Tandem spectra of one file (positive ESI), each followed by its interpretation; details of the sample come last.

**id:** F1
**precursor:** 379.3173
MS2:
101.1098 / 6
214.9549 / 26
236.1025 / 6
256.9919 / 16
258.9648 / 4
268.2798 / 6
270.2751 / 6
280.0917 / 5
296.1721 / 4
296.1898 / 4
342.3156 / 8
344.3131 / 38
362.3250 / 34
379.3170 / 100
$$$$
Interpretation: Ion formula probably C22H44NaO3+. This ion alone may not settle the call. RT 220 s.

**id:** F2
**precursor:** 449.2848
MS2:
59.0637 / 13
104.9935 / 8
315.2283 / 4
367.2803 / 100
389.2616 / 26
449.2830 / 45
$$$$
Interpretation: Tentative formulas, best first: C21H41N2O8+ (79% of fragment height). RT 190 s.

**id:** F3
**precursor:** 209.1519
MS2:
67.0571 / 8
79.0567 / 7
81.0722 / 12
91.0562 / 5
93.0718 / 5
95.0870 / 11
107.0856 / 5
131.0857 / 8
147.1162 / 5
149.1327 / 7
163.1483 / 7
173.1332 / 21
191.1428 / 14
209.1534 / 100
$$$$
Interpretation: The ion is C13H21O2+. A better scan would help confirm this. (p = 0.98). RT 178 s.
Peak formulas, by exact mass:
- 209.1534 precursor
- 191.1428 C13H19O+ loss of H2O
- 173.1332 C13H17+ loss of 2 H2O
- 163.1483 C12H19+ loss of CH2O2
- 149.1327 C11H17+ loss of C2H4O2
- 147.1162 C11H15+ loss of C2H6O2
- 131.0857 C10H11+ loss of C3H10O2
- 107.0856 C8H11+

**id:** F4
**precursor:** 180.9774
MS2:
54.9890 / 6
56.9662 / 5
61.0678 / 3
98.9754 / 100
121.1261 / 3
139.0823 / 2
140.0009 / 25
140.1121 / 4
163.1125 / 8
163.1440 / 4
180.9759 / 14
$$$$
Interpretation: Likely inorganic or metal-containing ion. (p = 0.80). RT 168 s.

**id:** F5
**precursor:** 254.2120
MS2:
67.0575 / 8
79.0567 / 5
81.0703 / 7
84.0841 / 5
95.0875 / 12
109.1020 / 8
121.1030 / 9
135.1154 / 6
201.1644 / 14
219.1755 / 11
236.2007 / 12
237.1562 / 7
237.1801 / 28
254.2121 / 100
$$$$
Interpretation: Ion formula probably C15H28NO2+. RT 230 s.

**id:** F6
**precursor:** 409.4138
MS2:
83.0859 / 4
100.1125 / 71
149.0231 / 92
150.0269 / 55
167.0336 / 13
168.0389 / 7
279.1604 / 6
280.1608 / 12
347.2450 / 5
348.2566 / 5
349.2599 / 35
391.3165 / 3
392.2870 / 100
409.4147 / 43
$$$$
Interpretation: Low-mass fragments fit 168.0389 C6H6N3O3+, 100.1125 C6H14N+. RT 213 s.

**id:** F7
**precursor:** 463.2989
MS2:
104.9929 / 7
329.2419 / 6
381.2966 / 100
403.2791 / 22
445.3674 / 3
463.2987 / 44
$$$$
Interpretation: Tentative formulas, best first: C22H43N2O8+ (92% of fragment height). Neutral losses: C2H4O2 to 403.2791. RT 217 s.

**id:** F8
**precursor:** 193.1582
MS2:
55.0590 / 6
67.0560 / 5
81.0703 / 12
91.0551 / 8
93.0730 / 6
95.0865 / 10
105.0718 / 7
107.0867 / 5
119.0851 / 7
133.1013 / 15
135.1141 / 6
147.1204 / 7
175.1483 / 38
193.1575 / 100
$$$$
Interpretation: Ion formula probably C13H21O+. A better scan would help confirm this. (p = 0.89). RT 194 s.
Peak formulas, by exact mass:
- 193.1575 precursor
- 175.1483 C13H19+ loss of H2O
- 133.1013 C10H13+ loss of C3H8O
- 119.0851 C9H11+ loss of C4H10O
- 95.0865 C7H11+ loss of C6H10O
- 91.0551 C7H7+
- 81.0703 C6H9+

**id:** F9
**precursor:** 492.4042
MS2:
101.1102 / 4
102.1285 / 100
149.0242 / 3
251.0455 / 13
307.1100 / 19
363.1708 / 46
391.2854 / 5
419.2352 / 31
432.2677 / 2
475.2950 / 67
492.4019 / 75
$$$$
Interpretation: Ion formula probably C30H54NO4+. The call may need more than this one scan. RT 203 s.

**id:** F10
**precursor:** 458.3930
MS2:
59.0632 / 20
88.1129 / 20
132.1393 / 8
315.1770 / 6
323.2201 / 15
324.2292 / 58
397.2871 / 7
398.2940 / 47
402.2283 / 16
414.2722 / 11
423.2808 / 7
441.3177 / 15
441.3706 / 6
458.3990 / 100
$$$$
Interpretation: Low-mass fragments fit 132.1393 C7H18NO+, 88.1129 C5H14N+. RT 223 s.

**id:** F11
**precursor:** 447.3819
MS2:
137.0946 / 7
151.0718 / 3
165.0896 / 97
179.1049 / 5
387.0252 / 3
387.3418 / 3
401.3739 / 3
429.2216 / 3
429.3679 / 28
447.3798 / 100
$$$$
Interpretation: Ion C29H51O3+, likely [M+H]+ of C29H50O3; structure open. A better scan would help confirm this. (p = 0.76). RT 228 s.
Peak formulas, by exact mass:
- 447.3798 precursor
- 165.0896 C10H13O2+
Ranked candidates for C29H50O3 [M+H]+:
- Tocopherylquinone, CC1=C(C)C(=O)C(CCC(C)(O)CCCC(C)CCCC(C)CCCC(C)C)=C(C)C1=O (0.26)
- Cc1c(C)c2c(c(C)c1O)CCC(C)(CCCC(C)CC(O)CC(C)CCCC(C)C)O2 (0.05)
- 13-hydroxy-alpha-tocopherol, Cc1c(C)c2c(c(C)c1O)CCC(C)(CCCC(C)CCCC(C)CCCC(C)CO)O2 (0.04)
- CCCCCCCCCCCCCCCCC(C)(O)CCC1=C(C)C(=O)C(C)=C(C)C1=O (0.03)
- Cc1c(C)c2c(c(C)c1O)CCC(C)(CCCC(C)CCCC(C)CCCC(C)(C)O)O2 (0.03)
- other (0.59)

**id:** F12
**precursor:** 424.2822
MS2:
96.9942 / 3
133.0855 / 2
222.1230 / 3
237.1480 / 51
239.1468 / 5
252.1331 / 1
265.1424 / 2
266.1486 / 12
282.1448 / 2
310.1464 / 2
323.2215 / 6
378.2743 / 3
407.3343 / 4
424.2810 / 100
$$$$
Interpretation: Tentative formulas, best first: C22H38N3O5+ (73% of fragment height). RT 195 s.

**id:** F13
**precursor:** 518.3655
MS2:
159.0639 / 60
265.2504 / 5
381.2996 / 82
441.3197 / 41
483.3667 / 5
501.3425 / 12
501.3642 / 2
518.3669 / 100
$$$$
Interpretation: Tentatively 2,3-diacetyloxypropyl 12-acetyloxyoctadecanoate, CCCCCCC(CCCCCCCCCCC(=O)OCC(COC(C)=O)OC(C)=O)OC(C)=O or a related isomer (C27H48O8, [M+NH4]+). (p = 0.52). RT 169 s.
Peak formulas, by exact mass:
- 518.3669 precursor
- 501.3425 C27H49O8+ loss of NH3
- 441.3197 C25H45O6+ loss of C2H7NO2
- 381.2996 C23H41O4+
- 265.2504 C18H33O+
- 159.0639 C7H11O4+
Ranked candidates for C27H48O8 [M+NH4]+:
- 2,3-diacetyloxypropyl 12-acetyloxyoctadecanoate, CCCCCCC(CCCCCCCCCCC(=O)OCC(COC(C)=O)OC(C)=O)OC(C)=O (0.39)
- 1,3-diacetyloxypropan-2-yl 12-acetyloxyoctadecanoate, CCCCCCC(CCCCCCCCCCC(=O)OC(COC(C)=O)COC(C)=O)OC(C)=O (0.07)
- 2,3-diacetyloxypropyl 10-acetyloxyoctadecanoate, CCCCCCCCC(CCCCCCCCC(=O)OCC(COC(C)=O)OC(C)=O)OC(C)=O (0.04)
- other (0.50)

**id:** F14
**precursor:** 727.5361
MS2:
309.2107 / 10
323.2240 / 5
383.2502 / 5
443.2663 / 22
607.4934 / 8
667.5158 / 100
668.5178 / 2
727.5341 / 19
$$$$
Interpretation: Tentative formulas, best first: C40H76N2O7P+ (96% of fragment height). Neutral losses: C2H4O2 to 667.5158. RT 191 s.

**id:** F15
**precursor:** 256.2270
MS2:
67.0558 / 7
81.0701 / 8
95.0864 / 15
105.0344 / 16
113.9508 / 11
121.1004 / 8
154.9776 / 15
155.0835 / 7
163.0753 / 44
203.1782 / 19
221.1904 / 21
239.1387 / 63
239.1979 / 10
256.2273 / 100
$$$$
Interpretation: Ion formula probably C15H30NO2+. RT 175 s.

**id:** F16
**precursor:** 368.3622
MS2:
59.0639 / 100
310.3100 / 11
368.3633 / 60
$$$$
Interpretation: The ion is C22H46N3O+. This ion alone may not settle the call. Some main peaks are unassigned, so the spectrum may be mixed. RT 212 s.

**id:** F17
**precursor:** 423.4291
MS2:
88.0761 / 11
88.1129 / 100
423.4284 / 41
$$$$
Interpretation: Ion formula probably C27H55N2O+. A better scan would help confirm this. (p = 0.72). RT 228 s.
Peak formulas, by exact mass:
- 423.4284 precursor
- 88.1129 C5H14N+
- 88.0761 C4H10NO+

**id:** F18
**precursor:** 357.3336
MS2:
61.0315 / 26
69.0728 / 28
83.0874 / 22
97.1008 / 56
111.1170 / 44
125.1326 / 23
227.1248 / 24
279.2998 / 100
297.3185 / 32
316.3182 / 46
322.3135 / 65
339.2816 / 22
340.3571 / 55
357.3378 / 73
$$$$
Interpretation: Low-mass fragments fit 125.1326 C9H17+, 111.1170 C8H15+, 97.1008 C7H13+. RT 217 s.

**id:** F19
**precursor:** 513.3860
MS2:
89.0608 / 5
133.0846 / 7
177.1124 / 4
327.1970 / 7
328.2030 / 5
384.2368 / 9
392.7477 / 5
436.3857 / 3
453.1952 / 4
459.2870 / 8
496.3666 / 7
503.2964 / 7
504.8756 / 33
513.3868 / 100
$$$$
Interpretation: Low-mass fragments fit 89.0608 C4H9O2+. Often a marker: 89.0608 (polyethylene glycol unit); isomers are possible. RT 169 s.

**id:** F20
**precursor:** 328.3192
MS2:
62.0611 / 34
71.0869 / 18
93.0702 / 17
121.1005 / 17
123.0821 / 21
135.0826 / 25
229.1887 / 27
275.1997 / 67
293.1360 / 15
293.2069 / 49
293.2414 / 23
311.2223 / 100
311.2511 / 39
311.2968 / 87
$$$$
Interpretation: Ion formula probably C20H42NO2+. RT 191 s.

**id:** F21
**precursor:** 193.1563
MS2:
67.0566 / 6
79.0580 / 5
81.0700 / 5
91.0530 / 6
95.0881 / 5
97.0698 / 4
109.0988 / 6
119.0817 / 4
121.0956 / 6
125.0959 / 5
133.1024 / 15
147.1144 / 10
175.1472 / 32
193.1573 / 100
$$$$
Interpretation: Neutral losses: C2H6O to 147.1144. RT 178 s.

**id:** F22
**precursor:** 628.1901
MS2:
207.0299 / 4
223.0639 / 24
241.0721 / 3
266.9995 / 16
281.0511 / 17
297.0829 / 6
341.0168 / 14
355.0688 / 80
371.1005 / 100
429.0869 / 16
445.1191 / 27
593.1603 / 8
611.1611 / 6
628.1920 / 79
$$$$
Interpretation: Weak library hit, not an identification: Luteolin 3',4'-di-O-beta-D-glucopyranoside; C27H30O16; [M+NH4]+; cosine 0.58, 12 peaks. RT 234 s.

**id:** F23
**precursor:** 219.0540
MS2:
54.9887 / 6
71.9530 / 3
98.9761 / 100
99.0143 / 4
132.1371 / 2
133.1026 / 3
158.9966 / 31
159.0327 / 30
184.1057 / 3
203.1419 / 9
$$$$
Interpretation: Likely metal adduct ion. (p = 0.60). RT 207 s.

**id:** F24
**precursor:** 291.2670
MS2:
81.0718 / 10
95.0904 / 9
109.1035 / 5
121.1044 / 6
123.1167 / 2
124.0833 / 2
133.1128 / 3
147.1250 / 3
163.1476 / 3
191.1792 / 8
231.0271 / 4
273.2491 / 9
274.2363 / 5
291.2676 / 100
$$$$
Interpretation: The ion is C20H35O+. RT 173 s.

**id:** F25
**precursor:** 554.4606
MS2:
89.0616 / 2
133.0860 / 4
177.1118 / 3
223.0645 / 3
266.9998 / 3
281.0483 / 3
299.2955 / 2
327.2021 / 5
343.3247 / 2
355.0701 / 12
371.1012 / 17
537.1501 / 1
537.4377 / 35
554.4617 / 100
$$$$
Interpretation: Tentatively CCCCCCCCCCCCCCCOCCOCCOCCOCCOCCOCCOCCO or a related isomer (C29H60O8, [M+NH4]+). Likely class: Organooxygen compounds. (p = 0.53). RT 174 s.
Peak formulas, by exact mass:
- 554.4617 precursor
- 537.4377 C29H61O8+ loss of NH3
- 327.2021 C14H31O8+
- 299.2955 C19H39O2+
Ranked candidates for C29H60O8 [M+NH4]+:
- CCCCCCCCCCCCCCCOCCOCCOCCOCCOCCOCCOCCO (0.53)
- CC(C)CCCC(C)CCCC(C)CCOCCOCCOCCOCCOCCOCCOCCO (0.05)
- other (0.42)

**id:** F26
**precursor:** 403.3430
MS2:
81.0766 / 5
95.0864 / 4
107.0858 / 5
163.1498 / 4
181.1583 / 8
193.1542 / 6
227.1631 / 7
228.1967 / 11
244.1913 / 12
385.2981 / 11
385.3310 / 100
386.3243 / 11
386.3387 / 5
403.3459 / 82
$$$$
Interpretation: Ion formula probably C24H43N4O+. A better scan would help confirm this. (p = 0.71). RT 208 s.
Peak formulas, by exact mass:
- 403.3459 precursor
- 385.3310 C24H41N4+ loss of H2O
- 244.1913 C16H24N2+•
- 181.1583 C12H21O+
- 107.0858 C8H11+
- 95.0864 C7H11+

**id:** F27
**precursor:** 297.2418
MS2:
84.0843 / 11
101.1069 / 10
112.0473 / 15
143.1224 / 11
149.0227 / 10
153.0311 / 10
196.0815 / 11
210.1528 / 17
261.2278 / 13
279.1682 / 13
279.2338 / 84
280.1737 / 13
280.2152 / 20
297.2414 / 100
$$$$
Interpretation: The ion is C18H33O3+. RT 207 s.

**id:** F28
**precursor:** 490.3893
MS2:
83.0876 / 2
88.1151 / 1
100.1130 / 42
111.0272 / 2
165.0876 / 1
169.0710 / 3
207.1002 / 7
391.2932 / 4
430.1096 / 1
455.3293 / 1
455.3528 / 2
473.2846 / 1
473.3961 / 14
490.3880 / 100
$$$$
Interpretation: Ion formula probably C30H52NO4+. A better scan would help confirm this. (p = 0.61). RT 231 s.
Peak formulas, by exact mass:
- 490.3880 precursor
- 455.3528 C30H47O3+ loss of H2O + NH3
- 207.1002 C12H15O3+
- 100.1130 C6H14N+

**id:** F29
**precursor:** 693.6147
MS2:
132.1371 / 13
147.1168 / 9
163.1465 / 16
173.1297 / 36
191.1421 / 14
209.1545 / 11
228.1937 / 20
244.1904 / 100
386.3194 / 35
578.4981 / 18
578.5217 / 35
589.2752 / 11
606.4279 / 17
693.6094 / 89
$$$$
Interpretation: Low-mass fragments fit 147.1168 C11H15+, 132.1371 C7H18NO+. RT 176 s.

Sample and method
Source: Homo sapiens
Genotype: scrambled shRNA control
Material: cultured cells
Strain: GSC 8-11
Data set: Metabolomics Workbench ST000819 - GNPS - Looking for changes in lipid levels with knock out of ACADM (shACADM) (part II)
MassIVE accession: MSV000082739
